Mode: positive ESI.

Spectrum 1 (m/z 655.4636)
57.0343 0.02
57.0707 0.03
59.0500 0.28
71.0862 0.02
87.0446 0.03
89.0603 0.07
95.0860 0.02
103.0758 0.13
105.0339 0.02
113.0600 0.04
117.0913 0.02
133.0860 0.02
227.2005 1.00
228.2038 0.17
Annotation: Low-mass fragments fit 103.0758 C5H11O2+, 89.0603 C4H9O2+, 59.0500 C3H7O+. Formula: undetermined. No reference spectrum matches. Eluted at 1636 s.

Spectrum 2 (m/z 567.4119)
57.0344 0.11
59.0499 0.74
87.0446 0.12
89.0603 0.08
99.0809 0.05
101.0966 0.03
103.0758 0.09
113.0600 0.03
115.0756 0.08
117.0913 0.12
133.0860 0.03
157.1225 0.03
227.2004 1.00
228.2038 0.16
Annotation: Low-mass fragments fit 117.0913 C6H13O2+, 115.0756 C6H11O2+, 103.0758 C5H11O2+, 99.0809 C6H11O+, 89.0603 C4H9O2+, 87.0446 C4H7O2+, 59.0499 C3H7O+. Formula: undetermined. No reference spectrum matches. Eluted at 1636 s.

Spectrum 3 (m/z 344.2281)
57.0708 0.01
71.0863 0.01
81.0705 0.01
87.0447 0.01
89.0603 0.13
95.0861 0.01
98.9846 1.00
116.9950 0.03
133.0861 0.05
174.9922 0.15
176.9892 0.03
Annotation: Low-mass fragments fit 89.0603 C4H9O2+. Formula: undetermined. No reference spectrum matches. Eluted at 1636 s.

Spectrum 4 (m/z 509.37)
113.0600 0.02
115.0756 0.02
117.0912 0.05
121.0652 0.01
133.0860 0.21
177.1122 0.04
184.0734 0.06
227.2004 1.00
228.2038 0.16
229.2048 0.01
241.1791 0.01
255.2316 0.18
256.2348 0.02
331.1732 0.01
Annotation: Formula: undetermined. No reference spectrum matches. Eluted at 1637 s.

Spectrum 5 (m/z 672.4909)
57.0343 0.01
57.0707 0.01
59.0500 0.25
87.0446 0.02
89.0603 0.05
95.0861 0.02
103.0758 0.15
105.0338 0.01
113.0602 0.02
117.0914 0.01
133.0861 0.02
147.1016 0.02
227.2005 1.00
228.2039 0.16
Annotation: Low-mass fragments fit 103.0758 C5H11O2+, 89.0603 C4H9O2+, 59.0500 C3H7O+. Formula: undetermined. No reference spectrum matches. Eluted at 1637 s.

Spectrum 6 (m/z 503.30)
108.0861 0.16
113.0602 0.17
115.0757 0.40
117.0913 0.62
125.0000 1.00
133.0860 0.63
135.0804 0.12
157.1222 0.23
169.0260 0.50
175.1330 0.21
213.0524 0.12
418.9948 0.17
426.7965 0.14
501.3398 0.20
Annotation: Low-mass fragments fit 117.0913 C6H13O2+, 115.0757 C6H11O2+, 113.0602 C6H9O2+. Formula: undetermined. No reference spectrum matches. Eluted at 1639 s.

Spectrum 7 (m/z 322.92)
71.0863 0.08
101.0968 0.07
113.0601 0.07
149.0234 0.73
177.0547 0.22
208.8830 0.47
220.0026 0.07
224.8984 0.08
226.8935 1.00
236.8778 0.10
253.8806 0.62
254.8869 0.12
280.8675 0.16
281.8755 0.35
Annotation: Low-mass fragments fit 113.0601 C6H9O2+, 101.0968 C6H13O+, 71.0863 C5H11+. Formula: undetermined. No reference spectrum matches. Eluted at 1639 s.

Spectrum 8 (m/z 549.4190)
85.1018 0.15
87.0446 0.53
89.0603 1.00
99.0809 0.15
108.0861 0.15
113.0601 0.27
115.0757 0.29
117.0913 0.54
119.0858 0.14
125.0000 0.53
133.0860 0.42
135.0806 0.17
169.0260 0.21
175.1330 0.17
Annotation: Low-mass fragments fit 119.0858 C9H11+, 117.0913 C6H13O2+, 115.0757 C6H11O2+, 113.0601 C6H9O2+, 99.0809 C6H11O+, 89.0603 C4H9O2+, 87.0446 C4H7O2+, 85.1018 C6H13+. Formula: undetermined. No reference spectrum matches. Eluted at 1639 s.

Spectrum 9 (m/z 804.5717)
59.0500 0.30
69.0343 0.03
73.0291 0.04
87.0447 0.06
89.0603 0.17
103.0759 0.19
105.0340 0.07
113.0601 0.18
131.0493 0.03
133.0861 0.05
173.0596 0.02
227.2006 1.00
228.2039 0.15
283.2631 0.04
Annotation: Low-mass fragments fit 113.0601 C6H9O2+, 103.0759 C5H11O2+, 89.0603 C4H9O2+, 87.0447 C4H7O2+. Formula: undetermined. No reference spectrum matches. Eluted at 1639 s.

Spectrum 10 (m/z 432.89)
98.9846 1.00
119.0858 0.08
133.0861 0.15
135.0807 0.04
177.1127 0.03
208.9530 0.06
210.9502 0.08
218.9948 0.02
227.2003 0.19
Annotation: Low-mass fragments fit 119.0858 C9H11+. Formula: undetermined. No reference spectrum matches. Eluted at 1640 s.

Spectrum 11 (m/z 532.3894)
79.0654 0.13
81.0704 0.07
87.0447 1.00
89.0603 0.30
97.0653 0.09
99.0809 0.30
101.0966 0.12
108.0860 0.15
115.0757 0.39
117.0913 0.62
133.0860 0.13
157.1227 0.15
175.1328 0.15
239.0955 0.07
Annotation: Low-mass fragments fit 157.1227 C9H17O2+, 117.0913 C6H13O2+, 115.0757 C6H11O2+, 101.0966 C6H13O+, 99.0809 C6H11O+, 97.0653 C6H9O+, 89.0603 C4H9O2+, 87.0447 C4H7O2+, 81.0704 C6H9+. Formula: undetermined. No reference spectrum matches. Eluted at 1641 s.

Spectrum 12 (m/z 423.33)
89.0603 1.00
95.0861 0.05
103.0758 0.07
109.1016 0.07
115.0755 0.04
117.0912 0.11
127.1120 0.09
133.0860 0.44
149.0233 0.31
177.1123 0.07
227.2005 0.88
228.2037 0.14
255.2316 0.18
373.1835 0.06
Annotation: Low-mass fragments fit 127.1120 C8H15O+, 117.0912 C6H13O2+, 109.1016 C8H13+, 103.0758 C5H11O2+, 95.0861 C7H11+, 89.0603 C4H9O2+. Formula: undetermined. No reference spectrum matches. Eluted at 1641 s.

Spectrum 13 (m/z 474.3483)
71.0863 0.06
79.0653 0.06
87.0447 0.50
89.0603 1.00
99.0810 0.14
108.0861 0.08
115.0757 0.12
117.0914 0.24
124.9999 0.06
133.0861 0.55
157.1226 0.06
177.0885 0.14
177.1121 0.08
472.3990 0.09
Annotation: Low-mass fragments fit 117.0914 C6H13O2+, 115.0757 C6H11O2+, 99.0810 C6H11O+, 89.0603 C4H9O2+, 87.0447 C4H7O2+, 71.0863 C5H11+. Formula: undetermined. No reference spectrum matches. Eluted at 1641 s.

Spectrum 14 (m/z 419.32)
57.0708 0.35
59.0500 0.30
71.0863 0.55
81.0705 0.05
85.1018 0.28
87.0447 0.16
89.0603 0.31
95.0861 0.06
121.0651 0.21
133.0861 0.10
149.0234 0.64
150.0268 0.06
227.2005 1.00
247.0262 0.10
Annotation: Low-mass fragments fit 121.0651 C8H9O+, 95.0861 C7H11+, 89.0603 C4H9O2+, 87.0447 C4H7O2+, 85.1018 C6H13+, 81.0705 C6H9+, 71.0863 C5H11+, 59.0500 C3H7O+. Formula: undetermined. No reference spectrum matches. Eluted at 1643 s.

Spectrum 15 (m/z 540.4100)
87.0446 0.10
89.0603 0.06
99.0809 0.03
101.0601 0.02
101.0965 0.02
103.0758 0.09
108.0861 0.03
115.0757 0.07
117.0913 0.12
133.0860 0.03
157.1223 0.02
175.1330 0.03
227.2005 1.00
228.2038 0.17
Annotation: Low-mass fragments fit 117.0913 C6H13O2+, 115.0757 C6H11O2+, 103.0758 C5H11O2+, 89.0603 C4H9O2+, 87.0446 C4H7O2+. Formula: undetermined. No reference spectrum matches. Eluted at 1644 s.

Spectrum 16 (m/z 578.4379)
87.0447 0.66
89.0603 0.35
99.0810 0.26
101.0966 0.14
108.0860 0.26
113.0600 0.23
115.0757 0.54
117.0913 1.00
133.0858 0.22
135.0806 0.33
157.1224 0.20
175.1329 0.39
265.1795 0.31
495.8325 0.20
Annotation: Low-mass fragments fit 135.0806 C9H11O+, 117.0913 C6H13O2+, 115.0757 C6H11O2+, 113.0600 C6H9O2+, 101.0966 C6H13O+, 99.0810 C6H11O+, 89.0603 C4H9O2+, 87.0447 C4H7O2+. Formula: undetermined. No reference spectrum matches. Eluted at 1644 s.

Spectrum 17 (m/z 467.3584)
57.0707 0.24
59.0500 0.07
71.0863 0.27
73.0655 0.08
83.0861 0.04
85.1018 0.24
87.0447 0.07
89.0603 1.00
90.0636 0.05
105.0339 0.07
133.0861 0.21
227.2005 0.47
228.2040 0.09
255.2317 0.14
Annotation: Low-mass fragments fit 89.0603 C4H9O2+, 87.0447 C4H7O2+, 85.1018 C6H13+, 73.0655 C4H9O+, 71.0863 C5H11+, 59.0500 C3H7O+. Formula: undetermined. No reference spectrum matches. Eluted at 1646 s.

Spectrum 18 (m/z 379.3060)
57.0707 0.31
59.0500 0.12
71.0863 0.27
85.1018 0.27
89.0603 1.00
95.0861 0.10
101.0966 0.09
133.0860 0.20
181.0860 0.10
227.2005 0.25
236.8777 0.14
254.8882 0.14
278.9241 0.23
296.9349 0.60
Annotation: Low-mass fragments fit 101.0966 C6H13O+, 95.0861 C7H11+, 89.0603 C4H9O2+, 85.1018 C6H13+, 71.0863 C5H11+, 59.0500 C3H7O+. Formula: undetermined. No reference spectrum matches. Eluted at 1646 s.

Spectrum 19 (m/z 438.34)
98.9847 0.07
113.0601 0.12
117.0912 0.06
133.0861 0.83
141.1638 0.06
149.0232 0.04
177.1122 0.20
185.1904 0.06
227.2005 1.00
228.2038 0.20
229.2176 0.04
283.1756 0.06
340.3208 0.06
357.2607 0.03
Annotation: Low-mass fragments fit 117.0912 C6H13O2+, 113.0601 C6H9O2+. Formula: undetermined. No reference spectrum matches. Eluted at 1647 s.

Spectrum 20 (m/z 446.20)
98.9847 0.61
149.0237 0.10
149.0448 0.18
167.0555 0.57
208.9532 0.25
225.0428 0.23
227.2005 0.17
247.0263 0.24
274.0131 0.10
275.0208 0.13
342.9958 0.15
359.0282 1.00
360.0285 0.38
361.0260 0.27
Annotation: Likely siloxane background ion. Estimated probability 0.95. Eluted at 1647 s.

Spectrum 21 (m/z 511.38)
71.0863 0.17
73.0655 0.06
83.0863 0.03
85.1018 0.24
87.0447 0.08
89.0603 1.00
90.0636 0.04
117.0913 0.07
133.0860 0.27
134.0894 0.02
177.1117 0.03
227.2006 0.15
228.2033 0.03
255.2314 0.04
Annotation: Low-mass fragments fit 117.0913 C6H13O2+, 89.0603 C4H9O2+, 87.0447 C4H7O2+, 85.1018 C6H13+, 73.0655 C4H9O+, 71.0863 C5H11+. Formula: undetermined. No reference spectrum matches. Eluted at 1648 s.

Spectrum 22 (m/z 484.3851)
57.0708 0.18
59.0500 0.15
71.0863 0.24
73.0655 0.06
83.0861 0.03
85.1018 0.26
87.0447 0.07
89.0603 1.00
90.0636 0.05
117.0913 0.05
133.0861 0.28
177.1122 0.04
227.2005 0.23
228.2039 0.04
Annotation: Low-mass fragments fit 117.0913 C6H13O2+, 89.0603 C4H9O2+, 87.0447 C4H7O2+, 85.1018 C6H13+, 73.0655 C4H9O+, 71.0863 C5H11+, 59.0500 C3H7O+. Formula: undetermined. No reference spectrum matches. Eluted at 1648 s.

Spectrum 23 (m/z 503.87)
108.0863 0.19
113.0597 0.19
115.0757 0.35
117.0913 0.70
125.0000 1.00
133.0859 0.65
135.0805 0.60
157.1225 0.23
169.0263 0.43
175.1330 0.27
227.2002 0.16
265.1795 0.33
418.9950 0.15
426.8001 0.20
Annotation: Low-mass fragments fit 117.0913 C6H13O2+, 115.0757 C6H11O2+. Formula: undetermined. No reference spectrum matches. Eluted at 1650 s.

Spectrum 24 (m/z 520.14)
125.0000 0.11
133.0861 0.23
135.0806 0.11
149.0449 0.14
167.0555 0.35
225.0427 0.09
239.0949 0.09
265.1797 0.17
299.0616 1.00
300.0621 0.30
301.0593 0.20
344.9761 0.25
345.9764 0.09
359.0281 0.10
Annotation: Likely siloxane background ion. Estimated probability 0.95. Eluted at 1650 s.

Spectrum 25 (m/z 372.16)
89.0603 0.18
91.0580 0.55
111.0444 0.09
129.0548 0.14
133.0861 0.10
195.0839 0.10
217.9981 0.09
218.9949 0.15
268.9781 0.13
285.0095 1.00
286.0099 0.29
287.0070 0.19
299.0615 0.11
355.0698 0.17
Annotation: Likely metal adduct ion. Estimated probability 0.50. Eluted at 1650 s.

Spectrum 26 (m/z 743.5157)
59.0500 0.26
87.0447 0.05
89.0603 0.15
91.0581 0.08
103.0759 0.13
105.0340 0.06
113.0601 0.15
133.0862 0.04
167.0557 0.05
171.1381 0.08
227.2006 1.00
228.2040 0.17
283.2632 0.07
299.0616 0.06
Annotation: Low-mass fragments fit 113.0601 C6H9O2+, 103.0759 C5H11O2+, 89.0603 C4H9O2+, 87.0447 C4H7O2+, 59.0500 C3H7O+. Formula: undetermined. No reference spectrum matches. Eluted at 1650 s.

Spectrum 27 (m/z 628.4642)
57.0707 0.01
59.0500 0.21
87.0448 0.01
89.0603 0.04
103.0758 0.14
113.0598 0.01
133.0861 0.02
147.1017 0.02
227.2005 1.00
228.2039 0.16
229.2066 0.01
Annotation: Low-mass fragments fit 103.0758 C5H11O2+, 59.0500 C3H7O+. Formula: undetermined. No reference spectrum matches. Eluted at 1651 s.

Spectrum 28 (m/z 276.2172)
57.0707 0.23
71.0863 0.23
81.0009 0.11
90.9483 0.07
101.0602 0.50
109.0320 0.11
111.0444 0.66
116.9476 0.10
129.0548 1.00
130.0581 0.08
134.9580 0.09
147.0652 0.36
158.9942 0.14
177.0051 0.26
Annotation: Low-mass fragments fit 101.0602 C5H9O2+, 71.0863 C5H11+. Formula: undetermined. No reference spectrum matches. Eluted at 1651 s.

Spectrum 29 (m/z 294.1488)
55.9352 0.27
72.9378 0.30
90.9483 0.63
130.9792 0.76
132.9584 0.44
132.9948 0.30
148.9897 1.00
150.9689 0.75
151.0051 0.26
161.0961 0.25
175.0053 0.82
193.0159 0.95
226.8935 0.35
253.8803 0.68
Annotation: Formula: undetermined. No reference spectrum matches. Eluted at 1652 s.

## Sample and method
Sample origin: Theonella swinhoei
MS platform: Q Exactive
Study design: Extracts of whole Theonella swinhoei (yellow chemotype) sponge were compared with two Entotheonella-enriched cell fractions obtained by differential centrifugation. The aim is to link the sponge's polyketides and modified peptides to the Entotheonella symbiont.
Material: whole sponge
Strain: yellow chemotype
Data set: Theonella swinhoei (yellow chemotype) and Entotheonella enriched cell fractions
Accession: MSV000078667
